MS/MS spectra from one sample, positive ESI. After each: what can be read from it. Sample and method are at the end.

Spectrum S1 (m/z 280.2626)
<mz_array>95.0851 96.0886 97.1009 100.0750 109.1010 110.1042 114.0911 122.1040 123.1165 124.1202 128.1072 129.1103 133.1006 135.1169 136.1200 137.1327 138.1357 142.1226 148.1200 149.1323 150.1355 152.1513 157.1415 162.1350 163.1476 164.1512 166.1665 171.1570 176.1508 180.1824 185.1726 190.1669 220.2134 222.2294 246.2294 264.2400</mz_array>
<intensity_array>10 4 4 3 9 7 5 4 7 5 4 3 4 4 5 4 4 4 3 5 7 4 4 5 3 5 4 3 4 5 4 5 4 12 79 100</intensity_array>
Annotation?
Ion formula C18H34NO+; adduct and structure open. A better scan would help confirm this. Some main peaks are unassigned, so the spectrum may be mixed. RT 1351 s.

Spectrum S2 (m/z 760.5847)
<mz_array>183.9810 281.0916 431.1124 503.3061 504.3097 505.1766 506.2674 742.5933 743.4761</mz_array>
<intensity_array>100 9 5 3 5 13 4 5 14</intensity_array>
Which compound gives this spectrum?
Ion formula probably C42H83NO8P+. A better scan would help confirm this. RT 1455 s.

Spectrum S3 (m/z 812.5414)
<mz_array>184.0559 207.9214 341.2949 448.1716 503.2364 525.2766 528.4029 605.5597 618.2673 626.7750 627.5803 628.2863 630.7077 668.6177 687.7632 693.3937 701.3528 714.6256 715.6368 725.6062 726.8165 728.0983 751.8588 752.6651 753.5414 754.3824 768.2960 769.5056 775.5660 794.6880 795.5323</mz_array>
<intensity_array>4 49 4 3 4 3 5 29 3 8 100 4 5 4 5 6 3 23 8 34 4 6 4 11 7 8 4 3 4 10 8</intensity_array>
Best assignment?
Ion formula probably C44H79NO10P+. RT 1749 s.

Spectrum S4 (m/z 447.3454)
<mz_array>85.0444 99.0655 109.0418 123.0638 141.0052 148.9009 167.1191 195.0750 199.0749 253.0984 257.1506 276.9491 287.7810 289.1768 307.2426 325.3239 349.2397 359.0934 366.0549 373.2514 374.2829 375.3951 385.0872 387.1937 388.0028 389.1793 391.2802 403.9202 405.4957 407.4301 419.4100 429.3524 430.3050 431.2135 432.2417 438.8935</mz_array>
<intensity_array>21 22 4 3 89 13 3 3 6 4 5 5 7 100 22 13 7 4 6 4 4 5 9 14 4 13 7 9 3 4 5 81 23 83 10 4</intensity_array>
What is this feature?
Ion formula probably C28H47O4+. Some main peaks are unassigned, so the spectrum may be mixed. RT 1784 s.

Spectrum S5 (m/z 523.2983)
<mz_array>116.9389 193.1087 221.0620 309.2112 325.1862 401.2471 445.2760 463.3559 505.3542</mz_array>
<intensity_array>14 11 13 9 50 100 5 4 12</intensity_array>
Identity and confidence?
Candidate ion formulas, none certain: C31H43N2O3S+ 0.10. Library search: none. RT 1793 s.

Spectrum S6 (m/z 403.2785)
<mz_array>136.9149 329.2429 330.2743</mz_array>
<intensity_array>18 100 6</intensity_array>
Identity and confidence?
Candidate ion formulas, none certain: C20H39N2O6+ 0.18. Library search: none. RT 1845 s.

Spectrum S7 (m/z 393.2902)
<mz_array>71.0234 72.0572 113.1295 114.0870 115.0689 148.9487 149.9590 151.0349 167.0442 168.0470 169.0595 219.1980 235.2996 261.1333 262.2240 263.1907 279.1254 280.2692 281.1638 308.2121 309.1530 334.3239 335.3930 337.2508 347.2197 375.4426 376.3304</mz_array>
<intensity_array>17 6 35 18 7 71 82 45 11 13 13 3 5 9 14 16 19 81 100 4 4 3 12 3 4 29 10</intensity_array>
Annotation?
Low-mass fragments fit 167.0442 C7H7N2O3+, 71.0234 C2H3N2O+. Formula: undetermined. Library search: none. RT 1939 s.

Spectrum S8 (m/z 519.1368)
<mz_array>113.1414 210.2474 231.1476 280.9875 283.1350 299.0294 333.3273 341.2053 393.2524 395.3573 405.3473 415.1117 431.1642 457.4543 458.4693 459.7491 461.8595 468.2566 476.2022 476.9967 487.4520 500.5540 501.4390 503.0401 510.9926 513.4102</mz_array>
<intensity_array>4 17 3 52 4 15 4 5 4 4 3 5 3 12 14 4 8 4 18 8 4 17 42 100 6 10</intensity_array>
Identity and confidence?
Reads as siloxane background ion. A better scan would help confirm this. (p = 0.93). RT 2014 s.

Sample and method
Organism or sample type: Homo sapiens
MS platform: LTQ Orbitrap Velos
Study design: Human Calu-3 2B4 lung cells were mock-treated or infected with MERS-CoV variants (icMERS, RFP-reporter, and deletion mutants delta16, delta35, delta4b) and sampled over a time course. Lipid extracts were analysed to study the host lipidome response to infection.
Treatment: MERS-CoV delta35 mutant infection
Time: 3 hours
Material: Calu-3 2B4 cells
Method: lipidomics, positive mode
Title: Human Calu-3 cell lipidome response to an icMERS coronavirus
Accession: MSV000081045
